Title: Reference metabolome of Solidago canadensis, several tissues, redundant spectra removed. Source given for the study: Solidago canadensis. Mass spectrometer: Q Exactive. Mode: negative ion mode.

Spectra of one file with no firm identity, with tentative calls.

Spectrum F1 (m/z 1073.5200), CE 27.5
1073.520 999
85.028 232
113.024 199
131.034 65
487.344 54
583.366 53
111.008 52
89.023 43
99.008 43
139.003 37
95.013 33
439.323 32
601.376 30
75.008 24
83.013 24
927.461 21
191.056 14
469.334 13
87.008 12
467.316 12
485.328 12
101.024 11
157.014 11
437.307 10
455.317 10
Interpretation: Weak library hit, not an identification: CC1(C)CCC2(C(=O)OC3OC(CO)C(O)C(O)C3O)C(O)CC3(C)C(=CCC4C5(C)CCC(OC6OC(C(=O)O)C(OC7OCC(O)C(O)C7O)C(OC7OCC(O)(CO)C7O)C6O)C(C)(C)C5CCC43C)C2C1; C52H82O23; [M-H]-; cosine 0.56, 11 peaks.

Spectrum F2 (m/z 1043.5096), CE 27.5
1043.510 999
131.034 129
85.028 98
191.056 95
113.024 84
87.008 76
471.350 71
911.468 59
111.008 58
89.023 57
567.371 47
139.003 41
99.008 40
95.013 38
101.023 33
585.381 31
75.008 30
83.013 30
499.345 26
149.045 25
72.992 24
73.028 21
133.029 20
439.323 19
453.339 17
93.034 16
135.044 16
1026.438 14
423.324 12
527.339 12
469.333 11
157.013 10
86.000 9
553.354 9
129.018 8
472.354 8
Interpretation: Ion C51H79O22-, likely [M-H]- of C51H80O22; structure open.

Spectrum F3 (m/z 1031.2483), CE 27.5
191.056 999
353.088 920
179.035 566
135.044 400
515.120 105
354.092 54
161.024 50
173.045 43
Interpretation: Tentative composition C50H47O24-.
Peak assignments: 173.045 C7H9O5-; 179.035 C9H7O4-; 191.056 C7H11O6-; 353.088 C16H17O9-; 515.120 C25H23O12-

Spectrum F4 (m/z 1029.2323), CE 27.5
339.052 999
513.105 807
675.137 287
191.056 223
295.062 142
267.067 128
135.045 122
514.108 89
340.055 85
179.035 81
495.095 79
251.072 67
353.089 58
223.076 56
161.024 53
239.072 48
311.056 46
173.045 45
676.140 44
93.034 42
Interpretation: Tentative composition C50H45O24-.
Peak assignments: 135.045 C8H7O2-; 161.024 C9H5O3-; 173.045 C7H9O5-; 179.035 C9H7O4-; 191.056 C7H11O6-; 223.076 C15H11O2-; 239.072 C15H11O3-; 251.072 C16H11O3-; 267.067 C16H11O4-; 295.062 C17H11O5-; 311.056 C17H11O6-; 339.052 C18H11O7-; 353.089 C16H17O9-; 495.095 C25H19O11-; 513.105 C25H21O12-; 675.137 C34H27O15-

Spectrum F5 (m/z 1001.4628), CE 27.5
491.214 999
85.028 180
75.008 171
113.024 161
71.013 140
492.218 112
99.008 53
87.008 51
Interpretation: Tentative composition C48H73O22-.
Peak assignments: 491.214 C22H35O12-
